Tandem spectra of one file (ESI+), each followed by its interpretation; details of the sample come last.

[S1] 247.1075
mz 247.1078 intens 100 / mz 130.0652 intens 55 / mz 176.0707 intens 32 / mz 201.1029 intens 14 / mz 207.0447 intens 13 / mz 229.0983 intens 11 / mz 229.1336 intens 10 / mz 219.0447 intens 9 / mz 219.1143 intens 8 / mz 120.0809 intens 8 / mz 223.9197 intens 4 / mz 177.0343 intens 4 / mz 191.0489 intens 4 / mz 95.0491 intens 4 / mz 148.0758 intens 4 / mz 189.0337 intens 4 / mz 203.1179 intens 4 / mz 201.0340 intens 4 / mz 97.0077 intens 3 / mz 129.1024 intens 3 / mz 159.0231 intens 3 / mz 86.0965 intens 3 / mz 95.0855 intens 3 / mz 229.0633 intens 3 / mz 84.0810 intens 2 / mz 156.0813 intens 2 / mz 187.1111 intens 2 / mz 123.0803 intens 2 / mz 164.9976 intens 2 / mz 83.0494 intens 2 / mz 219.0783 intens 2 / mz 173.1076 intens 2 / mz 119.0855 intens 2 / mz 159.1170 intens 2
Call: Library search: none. No confident formula. Small ions: 130.0652 C9H8N+, 120.0809 C8H10N+, 95.0855 C7H11+. Commonly read as 130.0652 (indole methylene), though other structures fit. Observed at 2.7 min.

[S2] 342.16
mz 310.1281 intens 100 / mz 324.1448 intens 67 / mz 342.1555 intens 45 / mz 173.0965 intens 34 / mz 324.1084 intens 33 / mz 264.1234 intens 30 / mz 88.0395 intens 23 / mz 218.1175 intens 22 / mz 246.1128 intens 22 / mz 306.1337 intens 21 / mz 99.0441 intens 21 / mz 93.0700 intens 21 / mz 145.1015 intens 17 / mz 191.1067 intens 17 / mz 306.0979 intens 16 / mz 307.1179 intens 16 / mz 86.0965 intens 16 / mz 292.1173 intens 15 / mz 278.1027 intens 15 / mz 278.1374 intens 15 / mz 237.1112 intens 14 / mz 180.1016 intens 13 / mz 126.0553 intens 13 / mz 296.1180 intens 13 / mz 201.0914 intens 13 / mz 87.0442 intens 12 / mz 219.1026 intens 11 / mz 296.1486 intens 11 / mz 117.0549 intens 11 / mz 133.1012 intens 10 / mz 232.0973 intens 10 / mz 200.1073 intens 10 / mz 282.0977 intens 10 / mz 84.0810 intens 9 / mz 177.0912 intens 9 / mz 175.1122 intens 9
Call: Reads as calcium adduct ion (CaC12H31N2O4Cl+). Observed at 3.1 min.

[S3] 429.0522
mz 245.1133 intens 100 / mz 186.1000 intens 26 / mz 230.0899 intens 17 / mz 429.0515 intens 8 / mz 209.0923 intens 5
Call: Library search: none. No confident formula. Observed at 2.8 min.

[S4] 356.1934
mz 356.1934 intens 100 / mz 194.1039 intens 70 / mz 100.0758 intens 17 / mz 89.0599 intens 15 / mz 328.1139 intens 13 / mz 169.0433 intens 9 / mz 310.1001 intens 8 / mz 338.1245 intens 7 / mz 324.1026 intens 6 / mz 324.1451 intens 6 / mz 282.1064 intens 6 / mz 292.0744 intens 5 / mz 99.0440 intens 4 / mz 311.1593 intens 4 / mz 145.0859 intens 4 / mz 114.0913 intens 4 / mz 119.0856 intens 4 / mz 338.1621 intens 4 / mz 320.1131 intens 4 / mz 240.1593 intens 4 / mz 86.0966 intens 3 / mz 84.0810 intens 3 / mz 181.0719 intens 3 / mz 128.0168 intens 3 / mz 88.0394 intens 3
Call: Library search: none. No confident formula. Small ions: 119.0856 C9H11+, 100.0758 C5H10NO+, 89.0599 C4H9O2+. Commonly read as 89.0599 (polyethylene glycol unit), though other structures fit. Observed at 3.4 min.

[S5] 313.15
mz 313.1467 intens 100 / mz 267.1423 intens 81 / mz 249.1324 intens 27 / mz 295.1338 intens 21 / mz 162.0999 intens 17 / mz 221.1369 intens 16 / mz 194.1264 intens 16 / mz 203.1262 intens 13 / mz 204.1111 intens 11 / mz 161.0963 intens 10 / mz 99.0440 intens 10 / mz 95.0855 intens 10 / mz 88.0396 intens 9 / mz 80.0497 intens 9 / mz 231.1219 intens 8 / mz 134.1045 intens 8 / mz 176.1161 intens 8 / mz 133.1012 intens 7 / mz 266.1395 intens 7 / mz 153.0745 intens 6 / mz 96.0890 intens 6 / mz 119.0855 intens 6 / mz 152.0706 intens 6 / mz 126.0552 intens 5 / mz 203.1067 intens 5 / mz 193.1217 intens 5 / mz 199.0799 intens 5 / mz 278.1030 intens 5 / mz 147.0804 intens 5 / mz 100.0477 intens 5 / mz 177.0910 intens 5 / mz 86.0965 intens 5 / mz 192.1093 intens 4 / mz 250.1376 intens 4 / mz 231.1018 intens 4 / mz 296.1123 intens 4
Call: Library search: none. No confident formula. Small ions: 126.0552 C6H8NO2+, 95.0855 C7H11+, 88.0396 C3H6NO2+, 86.0965 C5H12N+, 80.0497 C5H6N+. Observed at 2.9 min.

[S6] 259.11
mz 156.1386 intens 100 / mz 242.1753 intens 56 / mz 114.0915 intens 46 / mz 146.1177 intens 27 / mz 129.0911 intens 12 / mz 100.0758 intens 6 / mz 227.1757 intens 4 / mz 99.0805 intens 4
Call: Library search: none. No confident formula. Small ions: 156.1386 C9H18NO+, 146.1177 C7H16NO2+, 114.0915 C6H12NO+, 100.0758 C5H10NO+. Observed at 3.4 min.

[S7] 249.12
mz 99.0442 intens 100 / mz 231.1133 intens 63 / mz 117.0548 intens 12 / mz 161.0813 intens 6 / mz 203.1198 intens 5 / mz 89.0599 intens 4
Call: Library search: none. No confident formula. Small ions: 117.0548 C5H9O3+, 99.0442 C5H7O2+. Observed at 2.9 min.

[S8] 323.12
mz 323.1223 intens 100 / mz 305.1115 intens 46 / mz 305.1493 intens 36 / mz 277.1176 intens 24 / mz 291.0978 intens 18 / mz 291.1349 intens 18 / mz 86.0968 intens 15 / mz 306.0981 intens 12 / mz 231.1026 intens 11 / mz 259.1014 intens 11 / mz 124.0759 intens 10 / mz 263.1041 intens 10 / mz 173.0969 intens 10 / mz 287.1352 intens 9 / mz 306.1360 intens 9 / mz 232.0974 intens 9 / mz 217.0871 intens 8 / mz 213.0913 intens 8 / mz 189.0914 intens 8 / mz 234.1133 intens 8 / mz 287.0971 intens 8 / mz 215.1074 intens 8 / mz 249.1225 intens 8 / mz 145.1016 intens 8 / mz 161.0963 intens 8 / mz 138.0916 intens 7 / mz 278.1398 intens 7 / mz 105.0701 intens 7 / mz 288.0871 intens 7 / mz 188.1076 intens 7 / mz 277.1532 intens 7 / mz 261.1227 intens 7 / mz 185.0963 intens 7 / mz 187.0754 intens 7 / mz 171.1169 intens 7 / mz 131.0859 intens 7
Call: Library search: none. No confident formula. Small ions: 171.1169 C13H15+, 145.1016 C11H13+, 138.0916 C8H12NO+, 131.0859 C10H11+, 124.0759 C7H10NO+, 105.0701 C8H9+, 86.0968 C5H12N+. Commonly read as 86.0968 (leucine or isoleucine immonium), though other structures fit. Observed at 3.0 min.

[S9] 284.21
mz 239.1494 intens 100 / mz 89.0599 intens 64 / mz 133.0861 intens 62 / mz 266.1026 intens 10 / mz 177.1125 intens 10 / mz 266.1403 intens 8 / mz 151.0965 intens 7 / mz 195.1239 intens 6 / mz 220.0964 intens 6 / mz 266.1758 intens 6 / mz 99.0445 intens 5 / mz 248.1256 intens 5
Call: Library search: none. No confident formula. Observed at 2.3 min.

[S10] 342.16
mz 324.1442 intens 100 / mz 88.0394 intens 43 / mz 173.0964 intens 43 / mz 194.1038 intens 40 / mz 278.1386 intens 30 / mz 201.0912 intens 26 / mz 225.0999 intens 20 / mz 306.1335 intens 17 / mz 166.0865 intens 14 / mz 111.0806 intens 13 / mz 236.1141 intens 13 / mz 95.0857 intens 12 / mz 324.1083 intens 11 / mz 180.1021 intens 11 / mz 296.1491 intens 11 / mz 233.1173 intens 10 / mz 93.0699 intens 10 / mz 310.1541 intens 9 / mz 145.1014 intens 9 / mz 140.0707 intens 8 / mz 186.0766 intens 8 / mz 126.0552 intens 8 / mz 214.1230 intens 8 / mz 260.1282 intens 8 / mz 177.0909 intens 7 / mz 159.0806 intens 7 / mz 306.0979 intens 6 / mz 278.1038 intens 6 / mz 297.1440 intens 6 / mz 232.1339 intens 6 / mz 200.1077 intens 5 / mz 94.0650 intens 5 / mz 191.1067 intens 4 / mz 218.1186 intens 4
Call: Reads as calcium adduct ion (CaC16H27N2O2Na+). Observed at 2.6 min.

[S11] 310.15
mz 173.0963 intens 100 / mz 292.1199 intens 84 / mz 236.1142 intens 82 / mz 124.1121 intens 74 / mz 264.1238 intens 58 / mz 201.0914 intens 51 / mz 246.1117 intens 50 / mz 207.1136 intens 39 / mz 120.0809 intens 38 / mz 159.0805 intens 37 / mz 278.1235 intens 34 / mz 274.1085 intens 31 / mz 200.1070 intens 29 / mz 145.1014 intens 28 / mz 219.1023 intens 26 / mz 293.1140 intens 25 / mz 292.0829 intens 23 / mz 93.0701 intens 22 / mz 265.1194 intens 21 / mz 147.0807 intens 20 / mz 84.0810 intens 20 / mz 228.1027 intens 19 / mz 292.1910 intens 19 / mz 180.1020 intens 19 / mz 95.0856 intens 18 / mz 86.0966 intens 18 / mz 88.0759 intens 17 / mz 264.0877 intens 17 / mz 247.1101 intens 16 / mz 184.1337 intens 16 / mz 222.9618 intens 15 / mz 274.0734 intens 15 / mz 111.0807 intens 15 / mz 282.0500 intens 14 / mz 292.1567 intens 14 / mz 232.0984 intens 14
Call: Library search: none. No confident formula. Small ions: 111.0807 C7H11O+, 95.0856 C7H11+, 93.0701 C7H9+, 88.0759 C4H10NO+, 86.0966 C5H12N+, 84.0810 C5H10N+. Commonly read as 86.0966 (leucine or isoleucine immonium), 84.0810 (lysine or pipecolate immonium), though other structures fit. Observed at 2.3 min.

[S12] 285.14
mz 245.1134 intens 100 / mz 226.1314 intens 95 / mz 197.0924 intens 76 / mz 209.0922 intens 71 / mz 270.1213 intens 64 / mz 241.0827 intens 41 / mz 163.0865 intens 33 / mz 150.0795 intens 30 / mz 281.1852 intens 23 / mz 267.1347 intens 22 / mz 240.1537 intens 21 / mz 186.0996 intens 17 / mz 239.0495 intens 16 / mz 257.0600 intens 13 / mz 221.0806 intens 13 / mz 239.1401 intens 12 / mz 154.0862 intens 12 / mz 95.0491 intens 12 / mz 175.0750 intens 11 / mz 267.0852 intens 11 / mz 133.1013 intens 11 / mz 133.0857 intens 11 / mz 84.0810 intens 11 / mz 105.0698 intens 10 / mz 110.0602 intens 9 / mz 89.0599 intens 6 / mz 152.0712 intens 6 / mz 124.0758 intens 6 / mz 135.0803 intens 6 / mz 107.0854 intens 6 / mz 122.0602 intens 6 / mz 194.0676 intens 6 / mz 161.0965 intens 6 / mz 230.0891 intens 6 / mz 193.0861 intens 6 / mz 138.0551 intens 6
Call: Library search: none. No confident formula. Small ions: 152.0712 C8H10NO2+, 138.0551 C7H8NO2+, 133.1013 C10H13+, 122.0602 C7H8NO+, 110.0602 C6H8NO+, 107.0854 C8H11+, 105.0698 C8H9+, 84.0810 C5H10N+. Observed at 2.2 min.

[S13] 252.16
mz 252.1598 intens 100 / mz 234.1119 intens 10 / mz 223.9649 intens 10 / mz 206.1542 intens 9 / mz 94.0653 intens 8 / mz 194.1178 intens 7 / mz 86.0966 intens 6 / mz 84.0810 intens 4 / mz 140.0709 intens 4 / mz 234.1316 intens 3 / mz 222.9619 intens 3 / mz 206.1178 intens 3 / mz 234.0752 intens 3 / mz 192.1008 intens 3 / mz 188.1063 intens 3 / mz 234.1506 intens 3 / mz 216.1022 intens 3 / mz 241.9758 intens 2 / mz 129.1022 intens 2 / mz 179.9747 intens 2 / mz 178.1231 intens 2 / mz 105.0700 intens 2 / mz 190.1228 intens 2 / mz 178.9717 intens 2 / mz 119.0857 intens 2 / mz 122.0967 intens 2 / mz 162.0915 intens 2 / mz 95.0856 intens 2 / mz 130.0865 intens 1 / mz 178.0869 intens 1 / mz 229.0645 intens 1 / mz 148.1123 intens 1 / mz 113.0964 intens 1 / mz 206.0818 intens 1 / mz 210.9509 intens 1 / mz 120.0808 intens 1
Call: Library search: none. No confident formula. Small ions: 148.1123 C10H14N+, 140.0709 C7H10NO2+, 130.0865 C6H12NO2+, 122.0967 C8H12N+, 120.0808 C8H10N+, 119.0857 C9H11+, 113.0964 C7H13O+, 105.0700 C8H9+, 95.0856 C7H11+, 94.0653 C6H8N+, 86.0966 C5H12N+, 84.0810 C5H10N+. Commonly read as 86.0966 (leucine or isoleucine immonium), 84.0810 (lysine or pipecolate immonium), though other structures fit. Observed at 2.7 min.

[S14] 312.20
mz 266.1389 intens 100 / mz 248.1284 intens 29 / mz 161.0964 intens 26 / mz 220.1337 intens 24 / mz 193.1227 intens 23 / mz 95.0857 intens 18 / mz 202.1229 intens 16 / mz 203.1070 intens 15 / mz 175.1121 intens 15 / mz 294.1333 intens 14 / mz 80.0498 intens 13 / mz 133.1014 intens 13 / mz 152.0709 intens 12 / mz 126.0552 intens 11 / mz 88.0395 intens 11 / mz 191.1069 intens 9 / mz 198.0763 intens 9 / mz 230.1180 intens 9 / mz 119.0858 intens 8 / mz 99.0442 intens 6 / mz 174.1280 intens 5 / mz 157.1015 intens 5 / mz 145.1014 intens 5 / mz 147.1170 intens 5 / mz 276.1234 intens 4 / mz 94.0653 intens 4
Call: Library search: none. No confident formula. Small ions: 152.0709 C8H10NO2+, 133.1014 C10H13+, 126.0552 C6H8NO2+, 119.0858 C9H11+, 99.0442 C5H7O2+, 95.0857 C7H11+, 88.0395 C3H6NO2+, 80.0498 C5H6N+. Observed at 3.0 min.

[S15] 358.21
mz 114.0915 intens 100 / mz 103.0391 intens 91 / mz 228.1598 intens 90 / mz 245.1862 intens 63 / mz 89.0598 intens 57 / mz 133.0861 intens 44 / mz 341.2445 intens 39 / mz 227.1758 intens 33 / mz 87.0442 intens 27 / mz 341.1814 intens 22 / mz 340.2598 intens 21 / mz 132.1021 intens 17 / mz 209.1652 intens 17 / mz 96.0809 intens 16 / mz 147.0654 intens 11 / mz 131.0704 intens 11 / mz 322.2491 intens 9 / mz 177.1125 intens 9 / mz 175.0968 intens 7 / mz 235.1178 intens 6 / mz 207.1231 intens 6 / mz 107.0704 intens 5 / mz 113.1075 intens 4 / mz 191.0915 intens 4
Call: Reads as magnesium adduct ion (MgC16H33N3O2Cl+). Observed at 3.3 min.

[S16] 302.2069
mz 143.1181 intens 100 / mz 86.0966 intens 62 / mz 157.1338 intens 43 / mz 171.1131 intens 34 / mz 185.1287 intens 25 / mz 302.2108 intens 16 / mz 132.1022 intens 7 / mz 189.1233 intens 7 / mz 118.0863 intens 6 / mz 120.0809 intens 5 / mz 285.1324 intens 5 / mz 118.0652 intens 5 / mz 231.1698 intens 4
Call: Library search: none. No confident formula. Small ions: 157.1338 C8H17N2O+, 143.1181 C7H15N2O+, 132.1022 C6H14NO2+, 118.0863 C5H12NO2+, 86.0966 C5H12N+. Commonly read as 86.0966 (leucine or isoleucine immonium), though other structures fit. Observed at 3.4 min.

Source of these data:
Species named by the depositors: Pseudonitzschia
MS platform: Q-Exactive
Material: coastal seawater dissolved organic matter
Setting: coastal seawater site
Extract: unfiltered
Title: Pseudonitzschia Metabolomes
